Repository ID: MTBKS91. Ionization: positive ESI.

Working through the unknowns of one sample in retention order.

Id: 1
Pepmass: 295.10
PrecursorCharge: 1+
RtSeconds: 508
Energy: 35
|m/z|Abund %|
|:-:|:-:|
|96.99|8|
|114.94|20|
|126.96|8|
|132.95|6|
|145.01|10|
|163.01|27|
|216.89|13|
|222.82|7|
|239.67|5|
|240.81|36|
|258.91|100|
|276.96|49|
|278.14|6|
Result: Tentative composition C11H19O9+. The call may need more than this one scan.

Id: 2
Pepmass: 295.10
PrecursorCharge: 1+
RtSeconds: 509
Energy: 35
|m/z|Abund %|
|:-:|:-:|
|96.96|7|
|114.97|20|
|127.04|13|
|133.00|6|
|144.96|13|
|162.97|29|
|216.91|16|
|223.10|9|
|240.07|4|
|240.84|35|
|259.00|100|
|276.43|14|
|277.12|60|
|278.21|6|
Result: Tentative composition C11H19O9+. The call may need more than this one scan.

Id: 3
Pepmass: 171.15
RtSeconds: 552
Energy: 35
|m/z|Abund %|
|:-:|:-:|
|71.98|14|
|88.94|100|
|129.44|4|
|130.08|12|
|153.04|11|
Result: Tentative composition C9H19N2O+. The call may need more than this one scan.

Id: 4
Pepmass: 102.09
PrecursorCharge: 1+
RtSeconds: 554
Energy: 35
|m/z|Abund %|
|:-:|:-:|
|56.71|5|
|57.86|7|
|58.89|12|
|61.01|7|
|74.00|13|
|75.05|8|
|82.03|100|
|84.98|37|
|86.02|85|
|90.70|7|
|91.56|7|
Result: Tentative composition C5H12NO+. The call may need more than this one scan.

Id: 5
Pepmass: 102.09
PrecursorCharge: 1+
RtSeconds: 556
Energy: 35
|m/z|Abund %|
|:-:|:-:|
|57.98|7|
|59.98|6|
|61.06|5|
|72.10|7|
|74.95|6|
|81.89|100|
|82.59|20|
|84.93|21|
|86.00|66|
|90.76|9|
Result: Tentative composition C5H12NO+. The call may need more than this one scan.

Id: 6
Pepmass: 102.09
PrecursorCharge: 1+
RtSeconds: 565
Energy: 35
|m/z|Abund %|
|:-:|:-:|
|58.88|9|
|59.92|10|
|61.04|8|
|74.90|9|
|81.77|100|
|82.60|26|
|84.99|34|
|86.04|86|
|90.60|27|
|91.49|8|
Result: Tentative composition C5H12NO+. The call may need more than this one scan.

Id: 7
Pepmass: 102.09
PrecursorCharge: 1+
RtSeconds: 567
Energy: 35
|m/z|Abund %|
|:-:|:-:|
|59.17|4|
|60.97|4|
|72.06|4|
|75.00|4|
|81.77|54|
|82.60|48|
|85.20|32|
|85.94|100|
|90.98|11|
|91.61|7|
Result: Tentative composition C5H12NO+. The call may need more than this one scan.

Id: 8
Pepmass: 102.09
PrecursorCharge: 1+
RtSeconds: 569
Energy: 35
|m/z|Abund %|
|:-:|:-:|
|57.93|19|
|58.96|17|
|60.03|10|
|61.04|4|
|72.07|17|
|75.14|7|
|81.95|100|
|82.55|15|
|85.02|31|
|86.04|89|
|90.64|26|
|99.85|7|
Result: Tentative composition C5H12NO+. The call may need more than this one scan.

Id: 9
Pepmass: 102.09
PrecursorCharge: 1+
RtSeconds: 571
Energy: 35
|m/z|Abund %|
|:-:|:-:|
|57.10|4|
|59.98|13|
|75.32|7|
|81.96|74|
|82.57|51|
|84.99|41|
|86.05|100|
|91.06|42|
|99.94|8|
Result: Tentative composition C5H12NO+. The call may need more than this one scan.

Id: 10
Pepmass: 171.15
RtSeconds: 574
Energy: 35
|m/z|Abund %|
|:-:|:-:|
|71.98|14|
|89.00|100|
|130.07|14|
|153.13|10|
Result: Tentative composition C9H19N2O+. The call may need more than this one scan.

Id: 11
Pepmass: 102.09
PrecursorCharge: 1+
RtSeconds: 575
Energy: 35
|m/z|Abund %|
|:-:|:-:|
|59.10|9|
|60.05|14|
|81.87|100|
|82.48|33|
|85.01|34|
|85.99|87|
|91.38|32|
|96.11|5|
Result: Tentative composition C5H12NO+. The call may need more than this one scan.

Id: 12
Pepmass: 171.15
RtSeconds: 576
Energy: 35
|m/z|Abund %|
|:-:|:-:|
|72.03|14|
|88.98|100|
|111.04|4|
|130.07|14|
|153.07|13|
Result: Tentative composition C9H19N2O+. The call may need more than this one scan.

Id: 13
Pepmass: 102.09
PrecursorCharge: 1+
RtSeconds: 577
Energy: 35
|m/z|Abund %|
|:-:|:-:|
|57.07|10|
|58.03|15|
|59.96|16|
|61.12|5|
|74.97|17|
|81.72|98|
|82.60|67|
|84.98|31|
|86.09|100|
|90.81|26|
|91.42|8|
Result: Tentative composition C5H12NO+. The call may need more than this one scan.

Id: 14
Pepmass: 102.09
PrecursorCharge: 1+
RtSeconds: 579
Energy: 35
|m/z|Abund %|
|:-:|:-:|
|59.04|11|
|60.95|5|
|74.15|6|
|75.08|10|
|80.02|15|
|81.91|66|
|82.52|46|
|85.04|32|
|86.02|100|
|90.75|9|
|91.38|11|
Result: Tentative composition C5H12NO+. The call may need more than this one scan.

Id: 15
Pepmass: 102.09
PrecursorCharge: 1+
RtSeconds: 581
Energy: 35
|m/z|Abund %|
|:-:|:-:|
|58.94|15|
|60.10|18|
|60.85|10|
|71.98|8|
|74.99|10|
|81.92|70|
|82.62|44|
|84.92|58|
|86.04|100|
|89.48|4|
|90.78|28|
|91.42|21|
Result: Tentative composition C5H12NO+. The call may need more than this one scan.

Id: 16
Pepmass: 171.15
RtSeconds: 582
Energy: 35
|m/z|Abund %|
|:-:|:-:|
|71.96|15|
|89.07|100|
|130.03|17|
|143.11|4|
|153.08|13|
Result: Tentative composition C9H19N2O+. The call may need more than this one scan.

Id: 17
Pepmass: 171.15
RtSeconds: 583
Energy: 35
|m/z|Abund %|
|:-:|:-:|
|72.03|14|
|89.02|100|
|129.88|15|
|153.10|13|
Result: Tentative composition C9H19N2O+. The call may need more than this one scan.

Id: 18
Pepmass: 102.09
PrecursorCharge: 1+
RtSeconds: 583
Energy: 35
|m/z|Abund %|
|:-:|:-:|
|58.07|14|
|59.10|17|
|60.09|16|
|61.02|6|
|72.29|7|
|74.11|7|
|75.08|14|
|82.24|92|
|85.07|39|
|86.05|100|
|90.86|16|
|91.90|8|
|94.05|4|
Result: Tentative composition C5H12NO+. The call may need more than this one scan.

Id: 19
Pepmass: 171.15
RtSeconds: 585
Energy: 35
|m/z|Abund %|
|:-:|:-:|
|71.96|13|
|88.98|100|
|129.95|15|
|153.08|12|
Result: Tentative composition C9H19N2O+. The call may need more than this one scan.

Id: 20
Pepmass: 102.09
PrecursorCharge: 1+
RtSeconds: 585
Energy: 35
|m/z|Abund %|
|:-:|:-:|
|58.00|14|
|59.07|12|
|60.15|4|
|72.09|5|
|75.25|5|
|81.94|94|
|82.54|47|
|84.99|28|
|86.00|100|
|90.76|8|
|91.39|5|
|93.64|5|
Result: Tentative composition C5H12NO+. The call may need more than this one scan.

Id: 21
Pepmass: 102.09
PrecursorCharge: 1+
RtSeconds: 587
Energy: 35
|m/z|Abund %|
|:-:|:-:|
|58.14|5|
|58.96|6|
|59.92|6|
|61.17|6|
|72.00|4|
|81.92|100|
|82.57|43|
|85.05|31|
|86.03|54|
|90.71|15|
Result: Tentative composition C5H12NO+. The call may need more than this one scan.

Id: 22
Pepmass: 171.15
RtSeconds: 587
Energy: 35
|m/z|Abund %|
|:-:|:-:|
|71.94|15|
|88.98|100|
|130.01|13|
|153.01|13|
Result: Tentative composition C9H19N2O+. The call may need more than this one scan.

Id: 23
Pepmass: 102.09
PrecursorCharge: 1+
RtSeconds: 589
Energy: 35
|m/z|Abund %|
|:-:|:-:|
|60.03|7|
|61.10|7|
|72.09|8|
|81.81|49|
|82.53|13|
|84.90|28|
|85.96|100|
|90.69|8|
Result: Tentative composition C5H12NO+. The call may need more than this one scan.

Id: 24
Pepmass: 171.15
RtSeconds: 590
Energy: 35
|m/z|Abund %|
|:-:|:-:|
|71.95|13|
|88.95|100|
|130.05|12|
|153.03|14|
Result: Tentative composition C9H19N2O+. The call may need more than this one scan.

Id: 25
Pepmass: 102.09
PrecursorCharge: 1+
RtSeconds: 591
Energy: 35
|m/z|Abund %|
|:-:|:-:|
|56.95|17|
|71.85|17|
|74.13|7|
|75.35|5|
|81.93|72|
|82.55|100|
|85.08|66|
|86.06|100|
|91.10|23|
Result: Tentative composition C5H12NO+. The call may need more than this one scan.

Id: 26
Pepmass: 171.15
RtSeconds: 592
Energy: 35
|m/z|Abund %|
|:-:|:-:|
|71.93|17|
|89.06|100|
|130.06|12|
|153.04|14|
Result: Tentative composition C9H19N2O+. The call may need more than this one scan.

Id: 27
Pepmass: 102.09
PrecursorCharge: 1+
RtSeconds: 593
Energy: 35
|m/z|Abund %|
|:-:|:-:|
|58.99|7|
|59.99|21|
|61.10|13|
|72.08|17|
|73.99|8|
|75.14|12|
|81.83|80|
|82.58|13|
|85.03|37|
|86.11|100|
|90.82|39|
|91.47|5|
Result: Tentative composition C5H12NO+. The call may need more than this one scan.

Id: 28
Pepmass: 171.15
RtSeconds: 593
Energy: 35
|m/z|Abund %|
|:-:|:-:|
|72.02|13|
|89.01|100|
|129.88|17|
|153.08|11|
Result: Tentative composition C9H19N2O+. The call may need more than this one scan.

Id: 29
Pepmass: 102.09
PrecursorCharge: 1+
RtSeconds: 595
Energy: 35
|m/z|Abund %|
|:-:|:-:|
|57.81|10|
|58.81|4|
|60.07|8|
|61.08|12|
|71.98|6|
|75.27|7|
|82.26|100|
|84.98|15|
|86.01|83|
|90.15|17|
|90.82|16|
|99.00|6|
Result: Tentative composition C5H12NO+. The call may need more than this one scan.
